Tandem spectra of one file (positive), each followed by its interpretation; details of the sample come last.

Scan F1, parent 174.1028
INTENSE (over 20%) | 86.0966	88.0217	130.0327	134.0717 [C7H8N3+ loss of C3H4]	148.0874 [C8H10N3+ loss of C2H2]	158.0715 [C9H8N3+ loss of CH4]	174.1031 [C10H12N3+ (precursor)]
MODERATE (5 to 20%) | 107.0606 [C6H7N2+ loss of C4H5N]	114.0917	133.0766 [C8H9N2+ loss of C2H3N]
Result: Tentative composition C10H12N3+. This spectrum alone may not be enough to confirm it. Confidence 0.73. It comes off at 7.5 min.

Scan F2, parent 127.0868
INTENSE (over 20%) | 58.0656 [C3H8N+ loss of C3H3NO]	59.0609 [C2H7N2+ loss of C4H4O]	70.0655 [C4H8N+ loss of C2H3NO]	81.0449 [C4H5N2+ loss of C2H6O]	85.0398 [C3H5N2O+ loss of C3H6]	85.0762 [C4H9N2+ loss of C2H2O]	86.0602 [C4H8NO+ loss of C2H3N]	87.0554 [C3H7N2O+ loss of C3H4]	111.0919	127.0869 [C6H11N2O+ (precursor)]
Result: Composition C6H11N2O+; not identified further. Confidence 0.97. It comes off at 7.6 min.

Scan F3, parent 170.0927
INTENSE (over 20%) | 59.0609 [C2H7N2+ loss of C5H5NO2]	69.0702 [C5H9+ loss of C2H3N3O2]	70.0655 [C4H8N+ loss of C3H4N2O2]	85.0762 [C4H9N2+ loss of C3H3NO2]	111.0919 [C6H11N2+ loss of CHNO2]	112.0760 [C6H10NO+ loss of CH2N2O]	127.1234
MODERATE (5 to 20%) | 101.0711 [C4H9N2O+ loss of C3H3NO]	110.0967	129.1026
Result: Likely formula C7H11N3O2 ([M+H]+, ion C7H12N3O2+). Confidence 0.82. It comes off at 7.7 min.

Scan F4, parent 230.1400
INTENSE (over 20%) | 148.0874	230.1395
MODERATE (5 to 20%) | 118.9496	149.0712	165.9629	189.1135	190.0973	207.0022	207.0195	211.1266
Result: Composition C12H16N5+; not identified further. Another ion of the same compound would help confirm this. It comes off at 7.7 min.

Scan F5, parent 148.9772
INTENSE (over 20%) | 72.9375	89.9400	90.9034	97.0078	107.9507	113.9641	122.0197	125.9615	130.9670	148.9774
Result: Likely inorganic or metal-containing ion. Confidence 0.80. It comes off at 8.4 min.

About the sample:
Organism: Mus musculus
Instrument: Q-Exactive
Study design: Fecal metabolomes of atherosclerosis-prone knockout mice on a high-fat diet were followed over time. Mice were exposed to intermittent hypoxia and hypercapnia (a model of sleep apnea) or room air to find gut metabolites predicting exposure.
Run details: material: feces
Study: assorted dataset
Repository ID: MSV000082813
